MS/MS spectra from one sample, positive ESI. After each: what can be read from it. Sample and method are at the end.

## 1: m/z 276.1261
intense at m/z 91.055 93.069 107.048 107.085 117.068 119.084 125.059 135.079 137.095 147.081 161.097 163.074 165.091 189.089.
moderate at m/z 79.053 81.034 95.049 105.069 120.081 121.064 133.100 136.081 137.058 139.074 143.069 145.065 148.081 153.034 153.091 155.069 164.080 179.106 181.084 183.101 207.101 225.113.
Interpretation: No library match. Tentative formulas, best first: C12H22NO4S+ (score 0.41, explains 77%). Fragments with one fitting formula: 133.100 C10H13+, 125.059 C7H9O2+, 120.081 C8H10N+, 119.084 C9H11+, 107.085 C8H11+, 105.069 C8H9+, 95.049 C6H7O+, 93.069 C7H9+, 91.055 C7H7+, 79.053 C6H7+. Commonly read as 91.055 (benzyl or tropylium), though other structures fit. Retention 2.7 min.

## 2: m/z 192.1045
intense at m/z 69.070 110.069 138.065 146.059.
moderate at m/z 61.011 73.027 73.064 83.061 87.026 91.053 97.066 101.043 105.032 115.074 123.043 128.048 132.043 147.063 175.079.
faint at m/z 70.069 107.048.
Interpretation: Best ion formula, uncertain: C8H18NO2S+. This spectrum alone may not be enough to confirm it. Some main peaks are unassigned, so the spectrum may be mixed. Retention 1.9 min.

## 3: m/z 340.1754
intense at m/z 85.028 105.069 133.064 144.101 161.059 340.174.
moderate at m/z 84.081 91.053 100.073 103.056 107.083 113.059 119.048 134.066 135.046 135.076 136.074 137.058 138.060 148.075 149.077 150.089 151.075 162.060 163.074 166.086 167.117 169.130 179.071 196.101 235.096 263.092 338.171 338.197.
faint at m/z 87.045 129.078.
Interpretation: Tentatively the lipid CAR 10:4;O2 (C17H25NO6, [M+H]+). (p = 0.53). Retention 2.8 min.
Annotated peaks: 235.096 C13H15O4+; 166.086 C9H12NO2+; 163.074 C10H11O2+; 161.059 C10H9O2+; 151.075 C9H11O2+; 148.075 C9H10NO+; 144.101 C7H14NO2+; 133.064 C9H9O+; 119.048 C8H7O+; 113.059 C6H9O2+; 105.069 C8H9+; 91.053 C7H7+; 85.028 C4H5O2+; 84.081 C5H10N+

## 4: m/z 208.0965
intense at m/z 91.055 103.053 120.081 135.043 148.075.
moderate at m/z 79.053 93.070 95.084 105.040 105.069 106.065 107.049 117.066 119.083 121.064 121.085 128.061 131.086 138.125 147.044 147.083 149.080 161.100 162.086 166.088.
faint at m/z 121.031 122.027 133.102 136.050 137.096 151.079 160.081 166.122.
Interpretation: C11H14NO3+; most likely C11H13NO3 as [M+H]+. No structure assigned. (p = 0.84). Retention 2.8 min.
Annotated peaks: 148.075 C9H10NO+ loss of C2H4O2; 147.044 C9H7O2+ loss of C2H7NO; 137.096 C9H13O+ loss of C2HNO2; 135.043 C8H7O2+ loss of C3H7NO; 121.064 C8H9O+ loss of C3H5NO2; 120.081 C8H10N+ loss of C3H4O3; 107.049 C7H7O+; 106.065 C7H8N+; 105.069 C8H9+; 103.053 C8H7+; 95.084 C7H11+; 93.070 C7H9+; 91.055 C7H7+; 79.053 C6H7+

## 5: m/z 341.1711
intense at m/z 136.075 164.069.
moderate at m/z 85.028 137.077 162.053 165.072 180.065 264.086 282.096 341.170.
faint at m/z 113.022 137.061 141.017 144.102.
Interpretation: Best ion formula, uncertain: C16H25N2O6+. This spectrum alone may not be enough to confirm it. (p = 0.62). Retention 2.6 min.
Annotated peaks: 341.170 C16H25N2O6+ (precursor); 282.096 C13H16NO6+ loss of C3H9N; 264.086 C13H14NO5+ loss of C3H11NO; 180.065 C9H10NO3+; 164.069 C9H10NO2+; 162.053 C9H8NO2+; 141.017 C6H5O4+; 136.075 C8H10NO+; 85.028 C4H5O2+

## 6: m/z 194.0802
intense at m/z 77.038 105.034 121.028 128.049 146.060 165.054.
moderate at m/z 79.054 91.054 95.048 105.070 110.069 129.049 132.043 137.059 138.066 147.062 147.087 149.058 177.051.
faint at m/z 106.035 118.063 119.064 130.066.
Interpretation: C10H12NO3+; most likely C10H11NO3 as [M+H]+. No structure assigned. Likely class: Benzene and substituted derivatives. (p = 0.75). Retention 2.5 min.
Annotated peaks: 165.054 C9H9O3+ loss of CH3N; 146.060 C9H8NO+ loss of CH4O2; 137.059 C8H9O2+ loss of C2H3NO; 132.043 C8H6NO+ loss of C2H6O2; 128.049 C9H6N+ loss of CH6O3; 121.028 C7H5O2+ loss of C3H7NO; 105.070 C8H9+ loss of C2H3NO3; 105.034 C7H5O+ loss of C3H7NO2; 95.048 C6H7O+ loss of C4H5NO2; 91.054 C7H7+; 79.054 C6H7+; 77.038 C6H5+
Ranked candidates for C10H11NO3 [M+H]+: Betamipron, O=C(O)CCNC(=O)c1ccccc1 (22%); 2-amino-4-oxo-4-phenylbutanoic acid, NC(CC(=O)c1ccccc1)C(=O)O (10%); none of these (68%)

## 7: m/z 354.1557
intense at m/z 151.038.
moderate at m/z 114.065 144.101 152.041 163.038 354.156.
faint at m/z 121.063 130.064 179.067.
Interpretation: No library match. No formula scored well. Fragments with one fitting formula: 144.101 C7H14NO2+, 114.065 C4H8N3O+. Retention 2.0 min.

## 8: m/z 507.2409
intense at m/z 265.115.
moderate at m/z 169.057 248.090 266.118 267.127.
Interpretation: Best ion formula, uncertain: C22H36N4NaO8+. Likely class: Carboxylic acids and derivatives. (p = 0.80). Retention 2.0 min.
Annotated peaks: 267.127 C8H19N4O6+; 265.115 C11H18N2NaO4+; 248.090 C13H14NO4+; 169.057 C5H10N2NaO3+

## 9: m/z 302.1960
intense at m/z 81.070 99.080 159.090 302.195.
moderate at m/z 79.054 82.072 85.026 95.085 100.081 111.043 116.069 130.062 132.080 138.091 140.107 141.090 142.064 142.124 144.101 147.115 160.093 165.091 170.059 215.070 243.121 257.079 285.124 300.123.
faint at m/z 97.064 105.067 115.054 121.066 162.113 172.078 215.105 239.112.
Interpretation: Best ion formula, uncertain: C15H28NO5+. (p = 0.87). Retention 2.7 min.
Annotated peaks: 302.195 C15H28NO5+ (precursor); 243.121 C12H19O5+ loss of C3H9N; 165.091 C10H13O2+; 147.115 C11H15+; 144.101 C7H14NO2+; 142.064 C10H8N+; 141.090 C8H13O2+; 140.107 C8H14NO+; 138.091 C8H12NO+; 132.080 C9H10N+; 116.069 C5H10NO2+; 115.054 C9H7+; 111.043 C6H7O2+; 99.080 C6H11O+; 97.064 C6H9O+; 95.085 C7H11+; 81.070 C6H9+; 79.054 C6H7+

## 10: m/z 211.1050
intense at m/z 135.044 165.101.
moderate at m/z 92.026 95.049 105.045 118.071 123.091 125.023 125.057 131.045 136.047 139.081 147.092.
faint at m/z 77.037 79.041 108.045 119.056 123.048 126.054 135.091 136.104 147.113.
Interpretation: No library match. No formula scored well. Fragments with one fitting formula: 123.091 C7H11N2+. Retention 2.3 min.

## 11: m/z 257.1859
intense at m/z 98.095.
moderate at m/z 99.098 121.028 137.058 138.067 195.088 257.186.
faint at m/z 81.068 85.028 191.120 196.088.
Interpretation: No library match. Tentative formulas, best first: C13H25N2O3+ (score 0.68, explains 64%). Top candidate: [M+H]+ of C13H24N2O3. If C13H25N2O3+: assigned ions: 137.058 C8H9O2+, 121.028 C7H5O2+, 98.095 C6H12N+, 85.028 C4H5O2+. Retention 1.9 min.

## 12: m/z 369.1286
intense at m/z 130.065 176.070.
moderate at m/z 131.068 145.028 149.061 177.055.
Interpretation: C16H21N2O8+; most likely C16H17NO8 as [M+NH4]+. No structure assigned. (p = 0.78). Retention 2.8 min.
Annotated peaks: 177.055 C10H9O3+; 176.070 C10H10NO2+; 145.028 C9H5O2+; 130.065 C9H8N+
Ranked candidates for C16H17NO8 [M+NH4]+: Indolylacetylglucuronide, O=C(Cc1c[nH]c2ccccc12)OC1OC(C(=O)O)C(O)C(O)C1O (13%); O=C(O)Cc1cn(C2OC(C(=O)O)C(O)C(O)C2O)c2ccccc12 (in silico) (4%); none of these (83%)

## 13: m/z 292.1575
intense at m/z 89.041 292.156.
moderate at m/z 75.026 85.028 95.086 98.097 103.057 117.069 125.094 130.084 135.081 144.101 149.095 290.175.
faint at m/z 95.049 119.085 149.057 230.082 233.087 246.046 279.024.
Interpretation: Best ion formula, uncertain: C13H26NO4S+. This scan alone may not settle the call. (p = 0.77). Retention 2.5 min.
Annotated peaks: 292.156 C13H26NO4S+ (precursor); 230.082 C10H16NO3S+ loss of C3H10O; 149.095 C10H13O+; 144.101 C7H14NO2+; 135.081 C9H11O+; 125.094 C8H13O+; 119.085 C9H11+; 117.069 C9H9+; 103.057 C5H11S+; 98.097 C6H12N+; 95.086 C7H11+; 95.049 C6H7O+; 89.041 C4H9S+; 85.028 C4H5O2+; 75.026 C3H7S+

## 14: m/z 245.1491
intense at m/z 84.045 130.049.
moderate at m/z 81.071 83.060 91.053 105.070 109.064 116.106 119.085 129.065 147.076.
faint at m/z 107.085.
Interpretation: [M+H]+ of C11H20N2O4, probably hexanoylglutamine, CCCCCC(=O)NC(CCC(N)=O)C(=O)O. Likely class: Carboxylic acids and derivatives. (p = 0.74). Retention 2.5 min.
Annotated peaks: 147.076 C5H11N2O3+ (*NC(CCC(N)=O)C(=O)O); 130.049 C5H8NO3+ (*C(CCC(N)=O)C(=O)O); 129.065 C5H9N2O2+; 119.085 C9H11+; 116.106 C6H14NO+ (*NC(=O)CCCCC); 109.064 C7H9O+; 107.085 C8H11+; 105.070 C8H9+; 91.053 C7H7+; 84.045 C4H6NO+; 83.060 C4H7N2+
Ranked candidates for C11H20N2O4 [M+H]+: hexanoylglutamine, CCCCCC(=O)NC(CCC(N)=O)C(=O)O (74%); none of these (26%)

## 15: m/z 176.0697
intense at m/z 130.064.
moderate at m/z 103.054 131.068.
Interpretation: [M+H]+ of C10H9NO2, probably Indole-3-acetic acid, O=C(O)Cc1c[nH]c2ccccc12. Likely class: Indoles and derivatives. (p = 0.71). Retention 2.7 min.
Annotated peaks: 130.064 C9H8N+ indolylmethyl (quinolinium); 103.054 C8H7+ loss of C2H3NO2
Ranked candidates for C10H9NO2 [M+H]+: Indole-3-acetic acid, O=C(O)Cc1c[nH]c2ccccc12 (71%); none of these (29%)

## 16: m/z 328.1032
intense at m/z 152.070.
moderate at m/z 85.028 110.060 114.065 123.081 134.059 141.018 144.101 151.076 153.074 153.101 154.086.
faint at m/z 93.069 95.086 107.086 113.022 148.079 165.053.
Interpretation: [M+H]+ of C14H17NO8; a weak lead is Acetaminophen glucuronide, CC(=O)Nc1ccc(OC2OC(C(=O)O)C(O)C(O)C2O)cc1 or something close to it. Likely class: Organooxygen compounds. (p = 0.62). Retention 2.4 min.
Annotated peaks: 165.053 C9H9O3+; 154.086 C8H12NO2+; 152.070 C8H10NO2+; 144.101 C7H14NO2+; 141.018 C6H5O4+; 134.059 C8H8NO+; 113.022 C5H5O3+; 110.060 C6H8NO+; 107.086 C8H11+; 95.086 C7H11+; 93.069 C7H9+; 85.028 C4H5O2+
Ranked candidates for C14H17NO8 [M+H]+: Acetaminophen glucuronide, CC(=O)Nc1ccc(OC2OC(C(=O)O)C(O)C(O)C2O)cc1 (62%); CC(=O)Nc1ccccc1OC1OC(C(=O)O)C(O)C(O)C1O (10%); none of these (28%)

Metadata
Species: Homo sapiens
Acquired on: maXis
Sample metadata: material: urine; treatment: flash freeze
Dataset: Urine Storage Study 5.16.22
Repository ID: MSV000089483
